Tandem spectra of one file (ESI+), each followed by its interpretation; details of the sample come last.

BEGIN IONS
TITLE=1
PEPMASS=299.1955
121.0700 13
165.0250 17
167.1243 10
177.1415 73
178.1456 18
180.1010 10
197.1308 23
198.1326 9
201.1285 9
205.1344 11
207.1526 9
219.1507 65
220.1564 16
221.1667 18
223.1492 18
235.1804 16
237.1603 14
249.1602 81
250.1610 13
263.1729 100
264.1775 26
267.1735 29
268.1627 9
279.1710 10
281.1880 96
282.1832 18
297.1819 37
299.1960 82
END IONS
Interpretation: Ranked ion formulas (unconfirmed): C15H27N2O4+ (60% of fragment height). The first would be C15H26N2O4 as [M+H]+. Assuming C15H27N2O4+: assigned ions: 281.1880 C15H25N2O3+, 263.1729 C15H23N2O2+, 249.1602 C14H21N2O2+, 237.1603 C13H21N2O2+, 235.1804 C14H23N2O+, 221.1667 C13H21N2O+, 219.1507 C13H19N2O+, 205.1344 C12H17N2O+, 201.1285 C14H17O+, 180.1010 C10H14NO2+. Precursor loses 2 H2O to 263.1729, CH2O2 + H2O to 235.1804. Elutes at 156 s.

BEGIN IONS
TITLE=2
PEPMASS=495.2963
98.1029 2
100.0806 4
112.1167 8
129.1431 8
147.0487 13
155.1223 14
169.1333 2 C9H17N2O+
171.1501 2 C9H19N2O+
204.1044 46
205.1070 5
213.0896 4 C14H13O2+
225.0962 9 C9H13N4O3+
229.2052 6
253.0870 5 C16H13O3+
271.0979 3
275.1741 22 C16H23N2O2+
276.1801 3
324.1643 3
350.1767 6 C22H24NO3+
421.2110 14 C25H29N2O4+ (loss of C3H10N2)
422.2148 5
452.2516 11 C26H34N3O4+ (loss of C2H5N)
453.2545 3
466.2671 33 C27H36N3O4+ (loss of CH3N)
467.2711 11
478.2679 16 C28H36N3O4+ (loss of NH3)
479.2714 4
495.2950 100 precursor
END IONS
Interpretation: The ion is C28H39N4O4+. Elutes at 163 s.

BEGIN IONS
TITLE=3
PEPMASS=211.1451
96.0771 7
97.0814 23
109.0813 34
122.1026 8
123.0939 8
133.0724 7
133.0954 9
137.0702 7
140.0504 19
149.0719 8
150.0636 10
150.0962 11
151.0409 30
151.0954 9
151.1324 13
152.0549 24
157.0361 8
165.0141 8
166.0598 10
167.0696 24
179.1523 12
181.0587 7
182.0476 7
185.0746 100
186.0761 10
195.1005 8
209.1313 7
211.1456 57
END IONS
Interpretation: Tentative composition C11H19N2O2+. This scan alone may not settle the call. Some main peaks are unassigned, so the spectrum may be mixed. Elutes at 154 s.

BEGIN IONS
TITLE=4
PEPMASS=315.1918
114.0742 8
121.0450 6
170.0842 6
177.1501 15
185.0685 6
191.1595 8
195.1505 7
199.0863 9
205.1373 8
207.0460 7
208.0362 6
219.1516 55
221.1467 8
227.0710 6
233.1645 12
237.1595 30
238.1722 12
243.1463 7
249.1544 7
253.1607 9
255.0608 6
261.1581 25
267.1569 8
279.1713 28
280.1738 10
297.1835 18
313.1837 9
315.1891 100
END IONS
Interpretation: Tentative composition C15H27N2O5+. This scan alone may not settle the call. Elutes at 126 s.

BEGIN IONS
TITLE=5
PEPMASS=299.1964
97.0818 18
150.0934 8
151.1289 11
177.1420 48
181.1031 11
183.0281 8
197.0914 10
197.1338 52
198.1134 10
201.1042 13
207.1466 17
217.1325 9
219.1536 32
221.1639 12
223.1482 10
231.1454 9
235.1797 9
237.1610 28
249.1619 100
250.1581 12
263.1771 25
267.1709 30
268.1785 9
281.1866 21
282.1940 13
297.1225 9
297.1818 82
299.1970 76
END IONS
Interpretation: Ranked ion formulas (unconfirmed): C15H27N2O4+ (62% of fragment height). The first would be C15H26N2O4 as [M+H]+. Assuming C15H27N2O4+: fragments: 281.1866 C15H25N2O3+, 267.1709 C14H23N2O3+, 263.1771 C15H23N2O2+, 249.1619 C14H21N2O2+, 237.1610 C13H21N2O2+, 235.1797 C14H23N2O+, 221.1639 C13H21N2O+, 217.1325 C13H17N2O+, 198.1134 C10H16NO3+, 197.0914 C9H13N2O3+. Precursor loses H2O to 281.1866, CH4O to 267.1709, 2 H2O to 263.1771. Elutes at 159 s.

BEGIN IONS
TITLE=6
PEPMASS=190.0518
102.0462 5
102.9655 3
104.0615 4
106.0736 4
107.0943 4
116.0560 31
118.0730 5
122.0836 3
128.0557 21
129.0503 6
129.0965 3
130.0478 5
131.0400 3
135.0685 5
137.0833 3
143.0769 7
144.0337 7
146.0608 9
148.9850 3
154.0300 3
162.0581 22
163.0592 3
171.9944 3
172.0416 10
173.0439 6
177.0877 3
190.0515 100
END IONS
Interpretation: The ion is C7H12NO3S+. This scan alone may not settle the call. Elutes at 76 s.

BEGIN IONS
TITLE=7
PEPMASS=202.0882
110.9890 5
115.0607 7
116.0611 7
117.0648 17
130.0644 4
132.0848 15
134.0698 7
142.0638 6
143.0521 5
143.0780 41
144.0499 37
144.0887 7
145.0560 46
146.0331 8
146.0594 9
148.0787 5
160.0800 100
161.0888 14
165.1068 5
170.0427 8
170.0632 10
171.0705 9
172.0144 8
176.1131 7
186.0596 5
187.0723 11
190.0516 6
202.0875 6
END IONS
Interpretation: Precursor loses CH4O to 170.0632. Elutes at 154 s.

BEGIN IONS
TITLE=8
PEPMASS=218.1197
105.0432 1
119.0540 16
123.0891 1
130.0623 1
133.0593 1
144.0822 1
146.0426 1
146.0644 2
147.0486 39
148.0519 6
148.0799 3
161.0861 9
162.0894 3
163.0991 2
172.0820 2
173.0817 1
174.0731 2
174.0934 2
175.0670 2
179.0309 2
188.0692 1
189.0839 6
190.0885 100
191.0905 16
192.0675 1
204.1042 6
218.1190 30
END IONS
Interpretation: Ranked ion formulas (unconfirmed): C10H20NO2S+ (54% of fragment height). The first would be C10H19NO2S as [M+H]+. Assuming C10H20NO2S+: fragments: 204.1042 C9H18NO2S+, 190.0885 C8H16NO2S+, 147.0486 C6H11O2S+. Precursor loses C2H4 to 190.0885. Elutes at 191 s.

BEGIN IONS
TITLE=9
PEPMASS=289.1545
100.0856 3
103.0587 6
110.0693 6
112.0658 3
115.0936 5
120.0876 3
121.0329 5
121.0694 55
122.0660 5
123.0927 3
129.1056 5
135.1016 3
144.0670 3
146.0909 4
146.1209 4
151.0924 4
156.0775 4
169.1010 100 C13H13+
170.0977 10 C12H12N+
181.1346 7 C10H17N2O+
182.1145 7
192.1112 6
227.1488 3
228.1163 6
243.1508 4 C15H19N2O+ (loss of CH2O2)
256.1718 3
273.1046 3
287.1707 13
END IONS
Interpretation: Tentative composition C16H21N2O3+. Elutes at 152 s.

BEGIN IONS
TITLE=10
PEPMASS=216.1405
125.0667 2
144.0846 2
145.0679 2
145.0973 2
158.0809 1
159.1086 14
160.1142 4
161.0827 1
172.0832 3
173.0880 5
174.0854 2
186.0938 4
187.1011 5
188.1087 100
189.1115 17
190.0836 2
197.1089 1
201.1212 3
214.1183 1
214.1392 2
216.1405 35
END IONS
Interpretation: Ranked ion formulas (unconfirmed): C11H22NOS+ (57% of fragment height). The first would be C11H21NOS as [M+H]+. Precursor loses C2H4 to 188.1087. Elutes at 202 s.

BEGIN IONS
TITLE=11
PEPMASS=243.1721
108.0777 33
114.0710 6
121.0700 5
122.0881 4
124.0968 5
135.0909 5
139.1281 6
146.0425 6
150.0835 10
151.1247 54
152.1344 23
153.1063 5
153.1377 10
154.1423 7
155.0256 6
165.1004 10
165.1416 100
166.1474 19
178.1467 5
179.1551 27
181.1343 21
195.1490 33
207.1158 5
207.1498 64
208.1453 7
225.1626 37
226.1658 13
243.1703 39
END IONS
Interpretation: Precursor loses H2O to 225.1626, 2 H2O to 207.1498, CH2O2 + H2O to 179.1551. Elutes at 70 s.

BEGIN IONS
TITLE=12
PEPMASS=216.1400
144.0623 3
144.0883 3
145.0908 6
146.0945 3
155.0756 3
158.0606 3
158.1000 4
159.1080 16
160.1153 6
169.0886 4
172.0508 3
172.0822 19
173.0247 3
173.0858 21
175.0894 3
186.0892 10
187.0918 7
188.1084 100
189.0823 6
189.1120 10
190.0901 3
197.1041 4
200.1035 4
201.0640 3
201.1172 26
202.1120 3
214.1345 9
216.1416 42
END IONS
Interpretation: Ranked ion formulas (unconfirmed): C11H22NOS+ (52% of fragment height). Precursor loses C2H4 to 188.1084. Elutes at 201 s.

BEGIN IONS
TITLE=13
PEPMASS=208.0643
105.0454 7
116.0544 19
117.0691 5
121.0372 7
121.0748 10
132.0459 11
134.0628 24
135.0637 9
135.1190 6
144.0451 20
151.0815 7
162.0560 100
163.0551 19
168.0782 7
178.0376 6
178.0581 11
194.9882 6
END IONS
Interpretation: Tentative composition C7H14NO4S+. This scan alone may not settle the call. Elutes at 86 s.

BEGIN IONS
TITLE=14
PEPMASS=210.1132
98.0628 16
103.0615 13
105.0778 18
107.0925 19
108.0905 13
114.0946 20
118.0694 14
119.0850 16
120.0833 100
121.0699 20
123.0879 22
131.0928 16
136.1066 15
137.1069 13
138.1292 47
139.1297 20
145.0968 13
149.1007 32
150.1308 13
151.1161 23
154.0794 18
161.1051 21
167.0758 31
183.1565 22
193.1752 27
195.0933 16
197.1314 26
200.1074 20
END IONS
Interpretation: Tentative composition C11H16NO3+. This scan alone may not settle the call. Elutes at 170 s.

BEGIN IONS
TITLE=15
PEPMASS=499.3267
107.0543 15
136.0808 5
147.0433 9 C9H7O2+
147.0836 5
151.0453 6
152.0836 5
158.1220 6
178.0813 5 C5H12N3O4+
182.0908 5 C8H12N3O2+
189.0928 5
204.1025 25 C12H14NO2+
205.1036 12
206.1208 100
207.1188 11
208.0992 33
214.0480 6
217.1245 5
223.1113 7 C16H15O+
225.1183 8
227.1173 5 C14H15N2O+
269.1196 5
271.1733 6 C12H23N4O3+
275.1728 12
277.1894 46
278.1909 11
279.1685 23 C15H23N2O3+
303.1324 8 C16H19N2O4+
313.1344 5
END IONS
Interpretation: C28H43N4O4+; most likely C28H42N4O4 as [M+H]+. No structure assigned. Class: Phenols. This scan alone may not settle the call. Elutes at 156 s.
Ranked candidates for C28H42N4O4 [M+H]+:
  O=C(CCc1ccccc1O)NCCCNCCCCNCCCNC(=O)CCc1ccccc1O, p=0.37
  O=C(CCc1ccc(O)cc1)NCCCNCCCCNCCCNC(=O)CCc1ccc(O)cc1, p=0.25
  not listed, p=0.38

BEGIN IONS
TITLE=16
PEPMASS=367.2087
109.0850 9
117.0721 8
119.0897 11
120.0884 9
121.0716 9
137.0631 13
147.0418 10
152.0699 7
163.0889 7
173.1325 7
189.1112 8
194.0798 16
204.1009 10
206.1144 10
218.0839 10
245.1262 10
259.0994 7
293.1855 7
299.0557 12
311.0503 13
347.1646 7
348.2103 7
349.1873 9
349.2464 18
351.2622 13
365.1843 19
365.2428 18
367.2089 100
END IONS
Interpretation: Tentative composition C20H31O6+. This scan alone may not settle the call. Elutes at 221 s.

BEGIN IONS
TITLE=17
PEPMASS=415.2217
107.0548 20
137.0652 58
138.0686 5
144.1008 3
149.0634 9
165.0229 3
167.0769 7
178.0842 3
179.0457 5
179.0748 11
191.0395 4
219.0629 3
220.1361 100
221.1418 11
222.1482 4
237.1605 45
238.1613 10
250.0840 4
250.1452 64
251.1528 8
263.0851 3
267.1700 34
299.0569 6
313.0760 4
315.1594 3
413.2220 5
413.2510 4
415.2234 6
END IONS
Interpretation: C23H31N2O5+; most likely C23H30N2O5 as [M+H]+. No structure assigned. Some main peaks are unassigned, so the spectrum may be mixed. Elutes at 211 s.

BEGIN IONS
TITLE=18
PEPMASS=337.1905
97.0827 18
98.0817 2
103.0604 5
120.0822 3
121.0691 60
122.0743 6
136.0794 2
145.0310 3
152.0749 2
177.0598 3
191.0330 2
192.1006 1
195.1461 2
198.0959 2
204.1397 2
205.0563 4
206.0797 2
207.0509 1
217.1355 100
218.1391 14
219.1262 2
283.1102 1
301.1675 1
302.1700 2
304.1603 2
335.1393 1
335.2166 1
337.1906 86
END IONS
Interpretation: The ion is C21H25N2O2+. This scan alone may not settle the call. Elutes at 194 s.

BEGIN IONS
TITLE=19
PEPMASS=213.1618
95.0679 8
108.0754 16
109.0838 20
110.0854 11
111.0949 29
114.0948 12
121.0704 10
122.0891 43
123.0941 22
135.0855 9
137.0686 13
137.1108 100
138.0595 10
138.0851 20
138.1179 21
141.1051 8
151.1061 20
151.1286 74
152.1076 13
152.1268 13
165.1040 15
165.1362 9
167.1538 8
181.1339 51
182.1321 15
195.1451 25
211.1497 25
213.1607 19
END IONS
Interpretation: Tentative composition C16H21+. May be an in-source fragment. Some main peaks are unassigned, so the spectrum may be mixed. Elutes at 52 s.

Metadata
Source given for the study: animalia
MS platform: maXis
Preparation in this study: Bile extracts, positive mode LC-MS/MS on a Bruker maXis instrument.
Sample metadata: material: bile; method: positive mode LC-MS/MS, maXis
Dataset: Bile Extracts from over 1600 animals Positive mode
